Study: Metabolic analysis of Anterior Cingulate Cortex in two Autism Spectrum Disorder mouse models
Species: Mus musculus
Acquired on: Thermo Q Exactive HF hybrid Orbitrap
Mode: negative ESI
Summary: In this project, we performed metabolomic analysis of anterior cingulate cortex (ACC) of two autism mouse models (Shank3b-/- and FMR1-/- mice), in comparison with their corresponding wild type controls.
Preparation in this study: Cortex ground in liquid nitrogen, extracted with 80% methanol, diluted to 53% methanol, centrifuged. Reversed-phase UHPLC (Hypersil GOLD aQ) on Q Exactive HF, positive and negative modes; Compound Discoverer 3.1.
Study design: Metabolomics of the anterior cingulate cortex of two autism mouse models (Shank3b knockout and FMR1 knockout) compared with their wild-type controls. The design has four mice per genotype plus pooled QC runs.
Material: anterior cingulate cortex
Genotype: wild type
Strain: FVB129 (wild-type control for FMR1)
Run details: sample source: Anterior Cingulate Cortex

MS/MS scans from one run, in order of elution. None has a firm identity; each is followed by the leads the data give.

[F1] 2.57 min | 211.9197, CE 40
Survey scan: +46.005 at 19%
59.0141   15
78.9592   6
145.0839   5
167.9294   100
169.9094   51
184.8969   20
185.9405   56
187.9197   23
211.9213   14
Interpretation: Likely inorganic or metal-containing ion. Estimated probability 0.80.

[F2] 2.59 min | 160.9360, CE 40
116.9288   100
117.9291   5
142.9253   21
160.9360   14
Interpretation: Likely inorganic or metal-containing ion. Estimated probability 0.80.

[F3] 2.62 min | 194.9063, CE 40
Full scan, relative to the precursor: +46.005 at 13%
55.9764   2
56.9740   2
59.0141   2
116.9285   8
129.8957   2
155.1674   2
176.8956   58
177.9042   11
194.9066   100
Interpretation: Likely inorganic or metal-containing ion. Estimated probability 0.80.

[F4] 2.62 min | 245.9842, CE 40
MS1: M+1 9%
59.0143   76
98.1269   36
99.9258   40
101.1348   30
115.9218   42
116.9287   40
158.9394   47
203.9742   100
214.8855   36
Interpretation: Likely inorganic or metal-containing ion. Estimated probability 0.80.

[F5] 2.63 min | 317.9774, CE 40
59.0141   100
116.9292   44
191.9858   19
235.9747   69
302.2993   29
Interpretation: Reads as salt cluster ion (C6H11NO8PNaK-). Estimated probability 0.85.

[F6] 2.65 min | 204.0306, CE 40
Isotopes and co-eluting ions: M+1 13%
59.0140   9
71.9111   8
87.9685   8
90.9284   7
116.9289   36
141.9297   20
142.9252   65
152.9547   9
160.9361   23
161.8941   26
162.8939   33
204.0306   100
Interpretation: Likely inorganic or metal-containing ion. Estimated probability 0.80.

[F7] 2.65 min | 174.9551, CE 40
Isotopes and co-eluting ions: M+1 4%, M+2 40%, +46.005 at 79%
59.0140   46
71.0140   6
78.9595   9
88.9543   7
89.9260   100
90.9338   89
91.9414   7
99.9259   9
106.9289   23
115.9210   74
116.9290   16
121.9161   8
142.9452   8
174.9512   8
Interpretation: Likely inorganic or metal-containing ion. Estimated probability 0.80.

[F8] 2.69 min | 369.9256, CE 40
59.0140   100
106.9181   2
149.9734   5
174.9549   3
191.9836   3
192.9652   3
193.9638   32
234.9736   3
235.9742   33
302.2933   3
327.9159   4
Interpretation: Likely inorganic or metal-containing ion. Estimated probability 0.80.

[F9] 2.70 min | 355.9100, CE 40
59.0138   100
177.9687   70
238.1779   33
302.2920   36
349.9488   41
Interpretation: Likely inorganic or metal-containing ion. A better scan would help confirm this. Estimated probability 0.78.

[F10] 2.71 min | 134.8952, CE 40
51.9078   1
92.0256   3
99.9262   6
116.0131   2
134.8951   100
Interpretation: Likely inorganic or metal-containing ion. A better scan would help confirm this. Estimated probability 0.71.

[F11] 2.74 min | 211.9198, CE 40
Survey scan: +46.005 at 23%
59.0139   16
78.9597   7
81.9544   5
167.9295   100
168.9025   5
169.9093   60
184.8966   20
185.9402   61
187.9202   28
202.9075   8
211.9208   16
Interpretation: Likely inorganic or metal-containing ion. Estimated probability 0.80.

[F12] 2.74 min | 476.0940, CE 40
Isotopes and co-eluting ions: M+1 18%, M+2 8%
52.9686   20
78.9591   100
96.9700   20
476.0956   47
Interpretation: Likely inorganic or metal-containing ion. A better scan would help confirm this. Estimated probability 0.78.

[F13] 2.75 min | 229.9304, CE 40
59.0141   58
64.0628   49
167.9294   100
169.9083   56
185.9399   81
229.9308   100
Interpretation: Likely inorganic or metal-containing ion. Estimated probability 0.80.

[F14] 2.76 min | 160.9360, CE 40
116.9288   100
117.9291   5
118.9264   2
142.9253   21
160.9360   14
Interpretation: Likely inorganic or metal-containing ion. Estimated probability 0.80.

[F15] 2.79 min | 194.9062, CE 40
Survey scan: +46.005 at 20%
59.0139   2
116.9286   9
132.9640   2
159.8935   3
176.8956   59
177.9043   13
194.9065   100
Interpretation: Likely inorganic or metal-containing ion. Estimated probability 0.80.
